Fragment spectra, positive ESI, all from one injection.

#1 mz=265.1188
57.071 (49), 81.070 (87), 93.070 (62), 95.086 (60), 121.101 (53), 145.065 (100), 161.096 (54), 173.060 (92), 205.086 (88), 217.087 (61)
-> Tentative composition C13H17N2O4+. Eluted at 244 s.
Peak assignments: 57.071 C4H9+ | 81.070 C6H9+ | 93.070 C7H9+ | 95.086 C7H11+ | 121.101 C9H13+ | 145.065 C10H9O+ | 161.096 C11H13O+ | 173.060 C11H9O2+ (C2H8N2O2 lost) | 205.086 C12H13O3+ (CH4N2O lost)

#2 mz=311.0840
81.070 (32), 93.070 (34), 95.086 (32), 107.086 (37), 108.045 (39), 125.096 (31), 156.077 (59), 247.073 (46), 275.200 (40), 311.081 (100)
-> Likely Sulfadimethoxine, COc1cc(NS(=O)(=O)c2ccc(N)cc2)nc(OC)n1 or a close isomer (C12H14N4O4S, [M+H]+). A better scan would help confirm this. Eluted at 241 s.
Peak assignments: 81.070 C6H9+ | 93.070 C7H9+ | 95.086 C7H11+ | 107.086 C8H11+ | 108.045 C6H6NO+ | 125.096 C8H13O+ | 156.077 C6H10N3O2+ | 247.073 C12H11N2O4+ (H4N2S lost) | 311.081 precursor
Chance of each structure for C12H14N4O4S [M+H]+: Sulfadimethoxine, COc1cc(NS(=O)(=O)c2ccc(N)cc2)nc(OC)n1, p=31% | Sulfadoxine, COc1ncnc(NS(=O)(=O)c2ccc(N)cc2)c1OC, p=6% | sulphamoprine, COc1cc(OC)nc(NS(=O)(=O)c2ccc(N)cc2)n1, p=5% | something else, p=58%

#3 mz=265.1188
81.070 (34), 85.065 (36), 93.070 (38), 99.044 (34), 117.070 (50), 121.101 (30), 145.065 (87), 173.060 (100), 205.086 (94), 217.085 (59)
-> Tentative composition C13H17N2O4+. Eluted at 239 s.
Peak assignments: 81.070 C6H9+ | 85.065 C5H9O+ | 93.070 C7H9+ | 99.044 C5H7O2+ | 117.070 C9H9+ | 121.101 C9H13+ | 145.065 C10H9O+ | 173.060 C11H9O2+ (C2H8N2O2 lost) | 205.086 C12H13O3+ (CH4N2O lost)

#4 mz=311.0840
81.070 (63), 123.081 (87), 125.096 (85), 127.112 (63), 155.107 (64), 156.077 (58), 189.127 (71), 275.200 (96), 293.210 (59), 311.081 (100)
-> Tentative composition C12H15N4O4S+. A better scan would help confirm this. Eluted at 244 s.
Peak assignments: 81.070 C6H9+ | 123.081 C8H11O+ | 125.096 C8H13O+ | 155.107 C9H15O2+ | 156.077 C6H10N3O2+ | 189.127 C11H15N3+• | 311.081 precursor

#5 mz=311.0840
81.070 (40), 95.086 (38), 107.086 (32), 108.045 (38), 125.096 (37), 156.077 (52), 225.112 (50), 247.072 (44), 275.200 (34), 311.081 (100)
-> Likely Sulfadimethoxine, COc1cc(NS(=O)(=O)c2ccc(N)cc2)nc(OC)n1 or a close isomer (C12H14N4O4S, [M+H]+). A better scan would help confirm this. Eluted at 243 s.
Peak assignments: 81.070 C6H9+ | 95.086 C7H11+ | 107.086 C8H11+ | 108.045 C6H6NO+ | 125.096 C8H13O+ | 156.077 C6H10N3O2+ | 225.112 C10H15N3O3+• | 247.072 C12H11N2O4+ (H4N2S lost) | 311.081 precursor
Chance of each structure for C12H14N4O4S [M+H]+: Sulfadimethoxine, COc1cc(NS(=O)(=O)c2ccc(N)cc2)nc(OC)n1, p=31% | Sulfadoxine, COc1ncnc(NS(=O)(=O)c2ccc(N)cc2)c1OC, p=6% | sulphamoprine, COc1cc(OC)nc(NS(=O)(=O)c2ccc(N)cc2)n1, p=5% | something else, p=58%

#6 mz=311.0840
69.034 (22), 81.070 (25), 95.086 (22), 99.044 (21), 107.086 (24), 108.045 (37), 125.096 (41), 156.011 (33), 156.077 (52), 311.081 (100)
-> [M+H]+ of C12H14N4O4S; a weak lead is Sulfadimethoxine, COc1cc(NS(=O)(=O)c2ccc(N)cc2)nc(OC)n1 or something close to it. A better scan would help confirm this. Eluted at 238 s.
Peak assignments: 69.034 C4H5O+ | 81.070 C6H9+ | 95.086 C7H11+ | 99.044 C5H7O2+ | 107.086 C8H11+ | 108.045 C6H6NO+ | 125.096 C8H13O+ | 156.011 C6H6NO2S+ | 156.077 C6H10N3O2+ | 311.081 precursor
Chance of each structure for C12H14N4O4S [M+H]+: Sulfadimethoxine, COc1cc(NS(=O)(=O)c2ccc(N)cc2)nc(OC)n1, p=27% | Sulfadoxine, COc1ncnc(NS(=O)(=O)c2ccc(N)cc2)c1OC, p=6% | sulphamoprine, COc1cc(OC)nc(NS(=O)(=O)c2ccc(N)cc2)n1, p=4% | something else, p=63%

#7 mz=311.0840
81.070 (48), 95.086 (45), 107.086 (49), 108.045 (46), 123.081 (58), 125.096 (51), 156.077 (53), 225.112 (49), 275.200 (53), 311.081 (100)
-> Likely Sulfadimethoxine, COc1cc(NS(=O)(=O)c2ccc(N)cc2)nc(OC)n1 or a close isomer (C12H14N4O4S, [M+H]+). A better scan would help confirm this. Eluted at 244 s.
Peak assignments: 81.070 C6H9+ | 95.086 C7H11+ | 107.086 C8H11+ | 108.045 C6H6NO+ | 123.081 C8H11O+ | 125.096 C8H13O+ | 156.077 C6H10N3O2+ | 225.112 C10H15N3O3+• | 311.081 precursor
Chance of each structure for C12H14N4O4S [M+H]+: Sulfadimethoxine, COc1cc(NS(=O)(=O)c2ccc(N)cc2)nc(OC)n1, p=35% | Sulfadoxine, COc1ncnc(NS(=O)(=O)c2ccc(N)cc2)c1OC, p=7% | sulphamoprine, COc1cc(OC)nc(NS(=O)(=O)c2ccc(N)cc2)n1, p=5% | something else, p=53%

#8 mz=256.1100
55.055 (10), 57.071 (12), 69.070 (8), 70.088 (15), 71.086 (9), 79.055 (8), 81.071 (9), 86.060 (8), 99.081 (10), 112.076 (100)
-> Tentative composition C13H19ClNO2+. The call may need more than this one scan. Eluted at 244 s.
Peak assignments: 55.055 C4H7+ | 57.071 C4H9+ | 69.070 C5H9+ | 71.086 C5H11+ | 79.055 C6H7+ | 81.071 C6H9+ | 86.060 C4H8NO+ | 99.081 C6H11O+ | 112.076 C6H10NO+

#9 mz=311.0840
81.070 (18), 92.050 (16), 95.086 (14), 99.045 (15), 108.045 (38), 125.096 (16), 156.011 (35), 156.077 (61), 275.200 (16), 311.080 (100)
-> Likely Sulfadimethoxine, COc1cc(NS(=O)(=O)c2ccc(N)cc2)nc(OC)n1 or a close isomer (C12H14N4O4S, [M+H]+). A better scan would help confirm this. Eluted at 237 s.
Peak assignments: 81.070 C6H9+ | 92.050 C6H6N+ | 95.086 C7H11+ | 99.045 C5H7O2+ | 108.045 C6H6NO+ | 125.096 C8H13O+ | 156.011 C6H6NO2S+ | 156.077 C6H10N3O2+ | 311.080 precursor
Chance of each structure for C12H14N4O4S [M+H]+: Sulfadimethoxine, COc1cc(NS(=O)(=O)c2ccc(N)cc2)nc(OC)n1, p=35% | Sulfadoxine, COc1ncnc(NS(=O)(=O)c2ccc(N)cc2)c1OC, p=7% | sulphamoprine, COc1cc(OC)nc(NS(=O)(=O)c2ccc(N)cc2)n1, p=5% | something else, p=53%

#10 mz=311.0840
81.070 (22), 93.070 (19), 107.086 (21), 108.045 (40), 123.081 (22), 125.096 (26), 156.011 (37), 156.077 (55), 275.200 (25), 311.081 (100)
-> Likely Sulfadimethoxine, COc1cc(NS(=O)(=O)c2ccc(N)cc2)nc(OC)n1 or a close isomer (C12H14N4O4S, [M+H]+). A better scan would help confirm this. Eluted at 237 s.
Peak assignments: 81.070 C6H9+ | 93.070 C7H9+ | 107.086 C8H11+ | 108.045 C6H6NO+ | 123.081 C8H11O+ | 125.096 C8H13O+ | 156.011 C6H6NO2S+ | 156.077 C6H10N3O2+ | 311.081 precursor
Chance of each structure for C12H14N4O4S [M+H]+: Sulfadimethoxine, COc1cc(NS(=O)(=O)c2ccc(N)cc2)nc(OC)n1, p=35% | Sulfadoxine, COc1ncnc(NS(=O)(=O)c2ccc(N)cc2)c1OC, p=7% | sulphamoprine, COc1cc(OC)nc(NS(=O)(=O)c2ccc(N)cc2)n1, p=5% | something else, p=53%

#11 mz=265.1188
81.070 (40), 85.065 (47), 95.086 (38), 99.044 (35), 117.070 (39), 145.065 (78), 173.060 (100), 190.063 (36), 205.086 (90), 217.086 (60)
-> Tentative composition C13H17N2O4+. Eluted at 240 s.
Peak assignments: 81.070 C6H9+ | 85.065 C5H9O+ | 95.086 C7H11+ | 99.044 C5H7O2+ | 117.070 C9H9+ | 145.065 C10H9O+ | 173.060 C11H9O2+ (C2H8N2O2 lost) | 190.063 C11H10O3+• | 205.086 C12H13O3+ (CH4N2O lost)

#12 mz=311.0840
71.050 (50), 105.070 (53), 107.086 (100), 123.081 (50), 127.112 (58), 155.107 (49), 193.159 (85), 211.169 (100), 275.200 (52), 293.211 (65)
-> Likely Sulfadimethoxine, COc1cc(NS(=O)(=O)c2ccc(N)cc2)nc(OC)n1 or a close isomer (C12H14N4O4S, [M+H]+). A better scan would help confirm this. Eluted at 247 s.
Peak assignments: 71.050 C4H7O+ | 105.070 C8H9+ | 107.086 C8H11+ | 123.081 C8H11O+ | 155.107 C9H15O2+
Chance of each structure for C12H14N4O4S [M+H]+: Sulfadimethoxine, COc1cc(NS(=O)(=O)c2ccc(N)cc2)nc(OC)n1, p=31% | Sulfadoxine, COc1ncnc(NS(=O)(=O)c2ccc(N)cc2)c1OC, p=6% | sulphamoprine, COc1cc(OC)nc(NS(=O)(=O)c2ccc(N)cc2)n1, p=5% | something else, p=58%

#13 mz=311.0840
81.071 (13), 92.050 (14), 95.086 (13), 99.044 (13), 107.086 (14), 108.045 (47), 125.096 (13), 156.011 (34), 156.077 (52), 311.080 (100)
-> Likely Sulfadimethoxine, COc1cc(NS(=O)(=O)c2ccc(N)cc2)nc(OC)n1 or a close isomer (C12H14N4O4S, [M+H]+). Eluted at 236 s.
Peak assignments: 81.071 C6H9+ | 92.050 C6H6N+ | 95.086 C7H11+ | 99.044 C5H7O2+ | 107.086 C8H11+ | 108.045 C6H6NO+ | 125.096 C8H13O+ | 156.011 C6H6NO2S+ | 156.077 C6H10N3O2+ | 311.080 precursor
Chance of each structure for C12H14N4O4S [M+H]+: Sulfadimethoxine, COc1cc(NS(=O)(=O)c2ccc(N)cc2)nc(OC)n1, p=35% | Sulfadoxine, COc1ncnc(NS(=O)(=O)c2ccc(N)cc2)c1OC, p=11% | sulphamoprine, COc1cc(OC)nc(NS(=O)(=O)c2ccc(N)cc2)n1, p=4% | something else, p=50%

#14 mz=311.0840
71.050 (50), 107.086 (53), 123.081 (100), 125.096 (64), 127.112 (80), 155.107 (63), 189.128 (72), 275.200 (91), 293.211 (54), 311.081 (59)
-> Likely Sulfadimethoxine, COc1cc(NS(=O)(=O)c2ccc(N)cc2)nc(OC)n1 or a close isomer (C12H14N4O4S, [M+H]+). A better scan would help confirm this. Eluted at 245 s.
Peak assignments: 71.050 C4H7O+ | 107.086 C8H11+ | 123.081 C8H11O+ | 125.096 C8H13O+ | 155.107 C9H15O2+ | 189.128 C11H15N3+• | 311.081 precursor
Chance of each structure for C12H14N4O4S [M+H]+: Sulfadimethoxine, COc1cc(NS(=O)(=O)c2ccc(N)cc2)nc(OC)n1, p=35% | Sulfadoxine, COc1ncnc(NS(=O)(=O)c2ccc(N)cc2)c1OC, p=7% | sulphamoprine, COc1cc(OC)nc(NS(=O)(=O)c2ccc(N)cc2)n1, p=5% | something else, p=53%

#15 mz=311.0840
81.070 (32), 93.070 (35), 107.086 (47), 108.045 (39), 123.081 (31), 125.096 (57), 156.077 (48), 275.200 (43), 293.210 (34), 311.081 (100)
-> [M+H]+ of C12H14N4O4S; a weak lead is Sulfadimethoxine, COc1cc(NS(=O)(=O)c2ccc(N)cc2)nc(OC)n1 or something close to it. A better scan would help confirm this. Eluted at 239 s.
Peak assignments: 81.070 C6H9+ | 93.070 C7H9+ | 107.086 C8H11+ | 108.045 C6H6NO+ | 123.081 C8H11O+ | 125.096 C8H13O+ | 156.077 C6H10N3O2+ | 311.081 precursor
Chance of each structure for C12H14N4O4S [M+H]+: Sulfadimethoxine, COc1cc(NS(=O)(=O)c2ccc(N)cc2)nc(OC)n1, p=31% | Sulfadoxine, COc1ncnc(NS(=O)(=O)c2ccc(N)cc2)c1OC, p=6% | sulphamoprine, COc1cc(OC)nc(NS(=O)(=O)c2ccc(N)cc2)n1, p=5% | something else, p=58%

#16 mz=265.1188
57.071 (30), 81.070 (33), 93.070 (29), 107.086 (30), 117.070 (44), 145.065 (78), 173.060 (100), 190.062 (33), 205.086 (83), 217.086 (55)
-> Tentative composition C13H17N2O4+. Eluted at 243 s.
Peak assignments: 57.071 C4H9+ | 81.070 C6H9+ | 93.070 C7H9+ | 107.086 C8H11+ | 117.070 C9H9+ | 145.065 C10H9O+ | 173.060 C11H9O2+ (C2H8N2O2 lost) | 190.062 C11H10O3+• | 205.086 C12H13O3+ (CH4N2O lost)

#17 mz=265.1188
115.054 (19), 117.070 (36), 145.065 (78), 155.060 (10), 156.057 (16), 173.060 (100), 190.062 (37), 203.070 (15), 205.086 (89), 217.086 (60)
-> C13H17N2O4+; most likely C13H16N2O4 as [M+H]+. No structure assigned. Eluted at 241 s.
Peak assignments: 115.054 C9H7+ | 117.070 C9H9+ | 145.065 C10H9O+ | 155.060 C10H7N2+ | 156.057 C11H8O+• | 173.060 C11H9O2+ (C2H8N2O2 lost) | 190.062 C11H10O3+• | 203.070 C12H11O3+ (CH6N2O lost) | 205.086 C12H13O3+ (CH4N2O lost)

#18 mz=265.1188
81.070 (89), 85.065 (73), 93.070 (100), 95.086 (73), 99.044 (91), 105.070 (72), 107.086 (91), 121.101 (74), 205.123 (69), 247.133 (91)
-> [M+H]+ of C13H16N2O4, probably Phenylacetylglutamine, NC(=O)CCC(NC(=O)Cc1ccccc1)C(=O)O. A better scan would help confirm this. Eluted at 236 s.
Peak assignments: 81.070 C6H9+ | 85.065 C5H9O+ | 93.070 C7H9+ (piece *Cc1ccccc1) | 95.086 C7H11+ | 99.044 C5H7O2+ | 105.070 C8H9+ | 107.086 C8H11+ | 121.101 C9H13+
Chance of each structure for C13H16N2O4 [M+H]+: Phenylacetylglutamine, NC(=O)CCC(NC(=O)Cc1ccccc1)C(=O)O, p=84% | something else, p=16%

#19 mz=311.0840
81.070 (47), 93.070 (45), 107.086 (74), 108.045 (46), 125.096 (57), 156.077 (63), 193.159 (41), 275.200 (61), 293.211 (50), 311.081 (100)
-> Likely Sulfadimethoxine, COc1cc(NS(=O)(=O)c2ccc(N)cc2)nc(OC)n1 or a close isomer (C12H14N4O4S, [M+H]+). A better scan would help confirm this. Eluted at 240 s.
Peak assignments: 81.070 C6H9+ | 93.070 C7H9+ | 107.086 C8H11+ | 108.045 C6H6NO+ | 125.096 C8H13O+ | 156.077 C6H10N3O2+ | 311.081 precursor
Chance of each structure for C12H14N4O4S [M+H]+: Sulfadimethoxine, COc1cc(NS(=O)(=O)c2ccc(N)cc2)nc(OC)n1, p=31% | Sulfadoxine, COc1ncnc(NS(=O)(=O)c2ccc(N)cc2)c1OC, p=6% | sulphamoprine, COc1cc(OC)nc(NS(=O)(=O)c2ccc(N)cc2)n1, p=5% | something else, p=58%

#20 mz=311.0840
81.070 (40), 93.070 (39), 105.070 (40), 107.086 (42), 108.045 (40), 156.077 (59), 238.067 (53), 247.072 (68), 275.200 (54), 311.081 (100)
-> Likely Sulfadimethoxine, COc1cc(NS(=O)(=O)c2ccc(N)cc2)nc(OC)n1 or a close isomer (C12H14N4O4S, [M+H]+). A better scan would help confirm this. Eluted at 242 s.
Peak assignments: 81.070 C6H9+ | 93.070 C7H9+ | 105.070 C8H9+ | 107.086 C8H11+ | 108.045 C6H6NO+ | 156.077 C6H10N3O2+ | 247.072 C12H11N2O4+ (H4N2S lost) | 311.081 precursor
Chance of each structure for C12H14N4O4S [M+H]+: Sulfadimethoxine, COc1cc(NS(=O)(=O)c2ccc(N)cc2)nc(OC)n1, p=31% | Sulfadoxine, COc1ncnc(NS(=O)(=O)c2ccc(N)cc2)c1OC, p=6% | sulphamoprine, COc1cc(OC)nc(NS(=O)(=O)c2ccc(N)cc2)n1, p=5% | something else, p=58%

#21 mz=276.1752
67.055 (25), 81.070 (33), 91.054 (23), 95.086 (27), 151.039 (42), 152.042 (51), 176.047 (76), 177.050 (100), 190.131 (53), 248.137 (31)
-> Tentative composition C20H22N+. A better scan would help confirm this. Eluted at 245 s.

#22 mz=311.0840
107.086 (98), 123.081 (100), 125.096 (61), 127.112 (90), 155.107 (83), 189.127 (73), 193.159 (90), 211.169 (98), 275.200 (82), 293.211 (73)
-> Likely Sulfadimethoxine, COc1cc(NS(=O)(=O)c2ccc(N)cc2)nc(OC)n1 or a close isomer (C12H14N4O4S, [M+H]+). A better scan would help confirm this. Eluted at 246 s.
Peak assignments: 107.086 C8H11+ | 123.081 C8H11O+ | 125.096 C8H13O+ | 155.107 C9H15O2+ | 189.127 C11H15N3+•
Chance of each structure for C12H14N4O4S [M+H]+: Sulfadimethoxine, COc1cc(NS(=O)(=O)c2ccc(N)cc2)nc(OC)n1, p=31% | Sulfadoxine, COc1ncnc(NS(=O)(=O)c2ccc(N)cc2)c1OC, p=6% | sulphamoprine, COc1cc(OC)nc(NS(=O)(=O)c2ccc(N)cc2)n1, p=5% | something else, p=58%

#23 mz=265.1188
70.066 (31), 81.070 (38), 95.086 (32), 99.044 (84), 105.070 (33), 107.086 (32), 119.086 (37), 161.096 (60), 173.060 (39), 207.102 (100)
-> [M+H]+ of C13H16N2O4, probably Phenylacetylglutamine, NC(=O)CCC(NC(=O)Cc1ccccc1)C(=O)O. A better scan would help confirm this. Eluted at 246 s.
Peak assignments: 70.066 C4H8N+ | 81.070 C6H9+ | 95.086 C7H11+ | 99.044 C5H7O2+ | 105.070 C8H9+ | 107.086 C8H11+ | 119.086 C9H11+ | 161.096 C11H13O+ | 173.060 C11H9O2+ (C2H8N2O2 lost) | 207.102 C12H15O3+ (CH2N2O lost)
Chance of each structure for C13H16N2O4 [M+H]+: Phenylacetylglutamine, NC(=O)CCC(NC(=O)Cc1ccccc1)C(=O)O, p=75% | (2-phenylacetyl) (2S)-2,5-diamino-5-oxopentanoate, NC(=O)CCC(N)C(=O)OC(=O)Cc1ccccc1, p=4% | something else, p=21%

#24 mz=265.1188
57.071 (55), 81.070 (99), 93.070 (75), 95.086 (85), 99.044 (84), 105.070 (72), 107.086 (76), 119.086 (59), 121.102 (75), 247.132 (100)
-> Composition C13H17N2O4+; not identified further. A better scan would help confirm this. Eluted at 237 s.
Peak assignments: 57.071 C4H9+ | 81.070 C6H9+ | 93.070 C7H9+ | 95.086 C7H11+ | 99.044 C5H7O2+ | 105.070 C8H9+ | 107.086 C8H11+ | 119.086 C9H11+ | 121.102 C9H13+

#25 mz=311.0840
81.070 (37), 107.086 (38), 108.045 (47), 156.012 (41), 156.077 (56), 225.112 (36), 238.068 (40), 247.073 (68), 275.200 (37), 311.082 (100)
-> Likely Sulfadimethoxine, COc1cc(NS(=O)(=O)c2ccc(N)cc2)nc(OC)n1 or a close isomer (C12H14N4O4S, [M+H]+). A better scan would help confirm this. Eluted at 242 s.
Peak assignments: 81.070 C6H9+ | 107.086 C8H11+ | 108.045 C6H6NO+ | 156.012 C6H6NO2S+ | 156.077 C6H10N3O2+ | 225.112 C10H15N3O3+• | 247.073 C12H11N2O4+ (H4N2S lost) | 311.082 precursor
Chance of each structure for C12H14N4O4S [M+H]+: Sulfadimethoxine, COc1cc(NS(=O)(=O)c2ccc(N)cc2)nc(OC)n1, p=31% | Sulfadoxine, COc1ncnc(NS(=O)(=O)c2ccc(N)cc2)c1OC, p=6% | sulphamoprine, COc1cc(OC)nc(NS(=O)(=O)c2ccc(N)cc2)n1, p=5% | something else, p=58%

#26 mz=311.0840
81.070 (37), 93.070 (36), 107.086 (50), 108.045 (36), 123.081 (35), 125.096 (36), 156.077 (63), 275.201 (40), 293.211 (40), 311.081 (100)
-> Likely Sulfadimethoxine, COc1cc(NS(=O)(=O)c2ccc(N)cc2)nc(OC)n1 or a close isomer (C12H14N4O4S, [M+H]+). A better scan would help confirm this. Eluted at 241 s.
Peak assignments: 81.070 C6H9+ | 93.070 C7H9+ | 107.086 C8H11+ | 108.045 C6H6NO+ | 123.081 C8H11O+ | 125.096 C8H13O+ | 156.077 C6H10N3O2+ | 311.081 precursor
Chance of each structure for C12H14N4O4S [M+H]+: Sulfadimethoxine, COc1cc(NS(=O)(=O)c2ccc(N)cc2)nc(OC)n1, p=31% | Sulfadoxine, COc1ncnc(NS(=O)(=O)c2ccc(N)cc2)c1OC, p=6% | sulphamoprine, COc1cc(OC)nc(NS(=O)(=O)c2ccc(N)cc2)n1, p=5% | something else, p=58%

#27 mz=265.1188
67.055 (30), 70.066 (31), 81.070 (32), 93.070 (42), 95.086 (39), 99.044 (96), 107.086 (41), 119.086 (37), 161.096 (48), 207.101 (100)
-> [M+H]+ of C13H16N2O4, probably Phenylacetylglutamine, NC(=O)CCC(NC(=O)Cc1ccccc1)C(=O)O. A better scan would help confirm this. Eluted at 247 s.
Peak assignments: 67.055 C5H7+ | 70.066 C4H8N+ | 81.070 C6H9+ | 93.070 C7H9+ (piece *Cc1ccccc1) | 95.086 C7H11+ | 99.044 C5H7O2+ | 107.086 C8H11+ | 119.086 C9H11+ | 161.096 C11H13O+ | 207.101 C12H15O3+ (CH2N2O lost)
Chance of each structure for C13H16N2O4 [M+H]+: Phenylacetylglutamine, NC(=O)CCC(NC(=O)Cc1ccccc1)C(=O)O, p=74% | NC(=O)CCC(NC(=O)C=CC1C=CC=C1)C(=O)O (in silico), p=3% | something else, p=23%

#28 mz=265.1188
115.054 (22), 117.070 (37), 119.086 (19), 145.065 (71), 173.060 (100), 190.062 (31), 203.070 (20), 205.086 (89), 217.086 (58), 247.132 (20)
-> C13H17N2O4+; most likely C13H16N2O4 as [M+H]+. No structure assigned. Eluted at 241 s.
Peak assignments: 115.054 C9H7+ | 117.070 C9H9+ | 119.086 C9H11+ | 145.065 C10H9O+ | 173.060 C11H9O2+ (C2H8N2O2 lost) | 190.062 C11H10O3+• | 203.070 C12H11O3+ (CH6N2O lost) | 205.086 C12H13O3+ (CH4N2O lost)

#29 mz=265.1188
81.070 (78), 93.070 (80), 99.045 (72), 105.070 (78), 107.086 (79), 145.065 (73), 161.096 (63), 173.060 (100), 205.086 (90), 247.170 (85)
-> Tentative composition C13H17N2O4+. Eluted at 245 s.
Peak assignments: 81.070 C6H9+ | 93.070 C7H9+ | 99.045 C5H7O2+ | 105.070 C8H9+ | 107.086 C8H11+ | 145.065 C10H9O+ | 161.096 C11H13O+ | 173.060 C11H9O2+ (C2H8N2O2 lost) | 205.086 C12H13O3+ (CH4N2O lost)

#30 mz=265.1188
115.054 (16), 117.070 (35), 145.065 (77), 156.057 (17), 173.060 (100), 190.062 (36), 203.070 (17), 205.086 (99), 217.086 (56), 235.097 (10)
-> C13H17N2O4+; most likely C13H16N2O4 as [M+H]+. No structure assigned. Eluted at 242 s.
Peak assignments: 115.054 C9H7+ | 117.070 C9H9+ | 145.065 C10H9O+ | 156.057 C11H8O+• | 173.060 C11H9O2+ (C2H8N2O2 lost) | 190.062 C11H10O3+• | 203.070 C12H11O3+ (CH6N2O lost) | 205.086 C12H13O3+ (CH4N2O lost)

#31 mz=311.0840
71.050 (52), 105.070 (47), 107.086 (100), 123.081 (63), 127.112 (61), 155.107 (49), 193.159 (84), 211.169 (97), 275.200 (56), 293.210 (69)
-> Likely Sulfadimethoxine, COc1cc(NS(=O)(=O)c2ccc(N)cc2)nc(OC)n1 or a close isomer (C12H14N4O4S, [M+H]+). A better scan would help confirm this. Eluted at 246 s.
Peak assignments: 71.050 C4H7O+ | 105.070 C8H9+ | 107.086 C8H11+ | 123.081 C8H11O+ | 155.107 C9H15O2+
Chance of each structure for C12H14N4O4S [M+H]+: Sulfadimethoxine, COc1cc(NS(=O)(=O)c2ccc(N)cc2)nc(OC)n1, p=31% | Sulfadoxine, COc1ncnc(NS(=O)(=O)c2ccc(N)cc2)c1OC, p=6% | sulphamoprine, COc1cc(OC)nc(NS(=O)(=O)c2ccc(N)cc2)n1, p=5% | something else, p=58%

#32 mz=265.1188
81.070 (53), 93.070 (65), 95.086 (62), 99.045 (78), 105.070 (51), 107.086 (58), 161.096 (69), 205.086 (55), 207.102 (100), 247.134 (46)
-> [M+H]+ of C13H16N2O4, probably Phenylacetylglutamine, NC(=O)CCC(NC(=O)Cc1ccccc1)C(=O)O. A better scan would help confirm this. Eluted at 245 s.
Peak assignments: 81.070 C6H9+ | 93.070 C7H9+ (piece *Cc1ccccc1) | 95.086 C7H11+ | 99.045 C5H7O2+ | 105.070 C8H9+ | 107.086 C8H11+ | 161.096 C11H13O+ | 205.086 C12H13O3+ (CH4N2O lost) | 207.102 C12H15O3+ (CH2N2O lost)
Chance of each structure for C13H16N2O4 [M+H]+: Phenylacetylglutamine, NC(=O)CCC(NC(=O)Cc1ccccc1)C(=O)O, p=75% | (2-phenylacetyl) (2S)-2,5-diamino-5-oxopentanoate, NC(=O)CCC(N)C(=O)OC(=O)Cc1ccccc1, p=4% | something else, p=21%

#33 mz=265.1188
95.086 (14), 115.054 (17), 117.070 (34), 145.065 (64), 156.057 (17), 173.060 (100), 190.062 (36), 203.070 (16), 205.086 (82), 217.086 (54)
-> Tentative composition C13H17N2O4+. Eluted at 243 s.
Peak assignments: 95.086 C7H11+ | 115.054 C9H7+ | 117.070 C9H9+ | 145.065 C10H9O+ | 156.057 C11H8O+• | 173.060 C11H9O2+ (C2H8N2O2 lost) | 190.062 C11H10O3+• | 203.070 C12H11O3+ (CH6N2O lost) | 205.086 C12H13O3+ (CH4N2O lost)

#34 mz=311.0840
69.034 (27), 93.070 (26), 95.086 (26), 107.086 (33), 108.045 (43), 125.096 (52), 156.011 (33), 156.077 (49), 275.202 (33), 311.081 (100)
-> Likely Sulfadimethoxine, COc1cc(NS(=O)(=O)c2ccc(N)cc2)nc(OC)n1 or a close isomer (C12H14N4O4S, [M+H]+). A better scan would help confirm this. Eluted at 239 s.
Peak assignments: 69.034 C4H5O+ | 93.070 C7H9+ | 95.086 C7H11+ | 107.086 C8H11+ | 108.045 C6H6NO+ | 125.096 C8H13O+ | 156.011 C6H6NO2S+ | 156.077 C6H10N3O2+ | 311.081 precursor
Chance of each structure for C12H14N4O4S [M+H]+: Sulfadimethoxine, COc1cc(NS(=O)(=O)c2ccc(N)cc2)nc(OC)n1, p=31% | Sulfadoxine, COc1ncnc(NS(=O)(=O)c2ccc(N)cc2)c1OC, p=6% | sulphamoprine, COc1cc(OC)nc(NS(=O)(=O)c2ccc(N)cc2)n1, p=5% | something else, p=58%

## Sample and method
Instrument: Q Exactive Plus
Preparation in this study: Surfaces spiked with standards, swabbed after 45 min up to 4 weeks, extracted; LC-MS/MS positive mode on Q Exactive Plus.
Sample: run type: pooled QC
Project: Swabbing Project Massive Documents data
MassIVE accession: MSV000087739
